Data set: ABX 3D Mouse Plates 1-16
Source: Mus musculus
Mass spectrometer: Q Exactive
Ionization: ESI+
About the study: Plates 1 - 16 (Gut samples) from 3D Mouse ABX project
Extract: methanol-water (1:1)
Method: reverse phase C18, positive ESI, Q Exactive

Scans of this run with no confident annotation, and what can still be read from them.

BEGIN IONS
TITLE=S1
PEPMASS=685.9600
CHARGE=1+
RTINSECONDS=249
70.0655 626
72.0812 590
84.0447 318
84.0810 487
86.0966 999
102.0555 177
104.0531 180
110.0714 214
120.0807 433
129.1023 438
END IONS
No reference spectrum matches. No formula scored well. Fragments with one fitting formula: 129.1023 C6H13N2O+, 120.0807 C8H10N+, 110.0714 C5H8N3+, 102.0555 C4H8NO2+, 86.0966 C5H12N+, 84.0810 C5H10N+, 84.0447 C4H6NO+, 72.0812 C4H10N+, 70.0655 C4H8N+.

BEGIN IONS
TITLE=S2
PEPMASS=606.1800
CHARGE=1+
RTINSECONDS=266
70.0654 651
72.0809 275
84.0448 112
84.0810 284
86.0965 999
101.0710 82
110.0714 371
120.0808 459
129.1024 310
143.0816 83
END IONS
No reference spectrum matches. No formula scored well. Fragments with one fitting formula: 143.0816 C6H11N2O2+, 129.1024 C6H13N2O+, 120.0808 C8H10N+, 110.0714 C5H8N3+, 101.0710 C4H9N2O+, 86.0965 C5H12N+, 84.0810 C5H10N+, 84.0448 C4H6NO+, 72.0809 C4H10N+, 70.0654 C4H8N+.

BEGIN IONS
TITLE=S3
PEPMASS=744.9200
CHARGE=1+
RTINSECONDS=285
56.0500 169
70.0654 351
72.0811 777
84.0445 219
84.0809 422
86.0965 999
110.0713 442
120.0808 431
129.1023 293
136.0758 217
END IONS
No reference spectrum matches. No formula scored well. Fragments with one fitting formula: 136.0758 C8H10NO+, 129.1023 C6H13N2O+, 120.0808 C8H10N+, 110.0713 C5H8N3+, 86.0965 C5H12N+, 84.0809 C5H10N+, 84.0445 C4H6NO+, 72.0811 C4H10N+, 70.0654 C4H8N+, 56.0500 C3H6N+.

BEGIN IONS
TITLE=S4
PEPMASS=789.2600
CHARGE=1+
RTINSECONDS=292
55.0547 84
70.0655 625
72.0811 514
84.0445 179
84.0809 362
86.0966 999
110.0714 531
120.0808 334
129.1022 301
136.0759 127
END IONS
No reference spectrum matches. No formula scored well. Fragments with one fitting formula: 136.0759 C8H10NO+, 129.1022 C6H13N2O+, 120.0808 C8H10N+, 110.0714 C5H8N3+, 86.0966 C5H12N+, 84.0809 C5H10N+, 84.0445 C4H6NO+, 72.0811 C4H10N+, 70.0655 C4H8N+, 55.0547 C4H7+.

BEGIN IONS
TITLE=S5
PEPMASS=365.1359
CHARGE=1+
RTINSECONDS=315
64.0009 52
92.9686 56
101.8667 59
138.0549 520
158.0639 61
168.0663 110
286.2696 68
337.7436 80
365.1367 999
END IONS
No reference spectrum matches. No formula scored well. Fragments with one fitting formula: 168.0663 C8H10NO3+, 138.0549 C7H8NO2+.

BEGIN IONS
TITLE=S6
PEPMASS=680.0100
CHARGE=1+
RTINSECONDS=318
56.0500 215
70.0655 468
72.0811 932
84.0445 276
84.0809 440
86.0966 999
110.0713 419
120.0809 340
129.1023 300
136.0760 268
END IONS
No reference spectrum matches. No formula scored well. Fragments with one fitting formula: 136.0760 C8H10NO+, 129.1023 C6H13N2O+, 120.0809 C8H10N+, 110.0713 C5H8N3+, 86.0966 C5H12N+, 84.0809 C5H10N+, 84.0445 C4H6NO+, 72.0811 C4H10N+, 70.0655 C4H8N+, 56.0500 C3H6N+.

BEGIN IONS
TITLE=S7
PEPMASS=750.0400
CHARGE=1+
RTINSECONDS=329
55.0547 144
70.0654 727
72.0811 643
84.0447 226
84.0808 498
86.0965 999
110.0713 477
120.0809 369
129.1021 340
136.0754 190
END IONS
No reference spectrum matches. No formula scored well. Fragments with one fitting formula: 136.0754 C8H10NO+, 129.1021 C6H13N2O+, 120.0809 C8H10N+, 110.0713 C5H8N3+, 86.0965 C5H12N+, 84.0808 C5H10N+, 84.0447 C4H6NO+, 72.0811 C4H10N+, 70.0654 C4H8N+, 55.0547 C4H7+.

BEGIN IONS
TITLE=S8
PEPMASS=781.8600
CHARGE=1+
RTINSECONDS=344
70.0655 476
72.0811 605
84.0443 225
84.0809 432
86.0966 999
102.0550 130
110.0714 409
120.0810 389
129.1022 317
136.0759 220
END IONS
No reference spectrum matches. No formula scored well. Fragments with one fitting formula: 136.0759 C8H10NO+, 129.1022 C6H13N2O+, 120.0810 C8H10N+, 110.0714 C5H8N3+, 102.0550 C4H8NO2+, 86.0966 C5H12N+, 84.0809 C5H10N+, 84.0443 C4H6NO+, 72.0811 C4H10N+, 70.0655 C4H8N+.

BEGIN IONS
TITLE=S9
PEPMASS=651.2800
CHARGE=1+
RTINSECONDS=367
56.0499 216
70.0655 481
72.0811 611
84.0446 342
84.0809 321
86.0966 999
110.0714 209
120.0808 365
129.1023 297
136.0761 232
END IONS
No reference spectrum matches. No formula scored well. Fragments with one fitting formula: 136.0761 C8H10NO+, 129.1023 C6H13N2O+, 120.0808 C8H10N+, 110.0714 C5H8N3+, 86.0966 C5H12N+, 84.0809 C5H10N+, 84.0446 C4H6NO+, 72.0811 C4H10N+, 70.0655 C4H8N+, 56.0499 C3H6N+.

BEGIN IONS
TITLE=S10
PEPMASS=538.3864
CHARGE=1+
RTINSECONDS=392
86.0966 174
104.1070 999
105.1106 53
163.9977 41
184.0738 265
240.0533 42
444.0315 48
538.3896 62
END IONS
Tentatively the lipid LPC 19:0 (C27H56NO7P, [M+H]+). Confidence 0.54.
Fragment ions: 86.0966 = C5H12N+ | 104.1070 = C5H14NO+ | 184.0738 = C5H15NO4P+ | 538.3896 = C27H57NO7P+ (precursor)
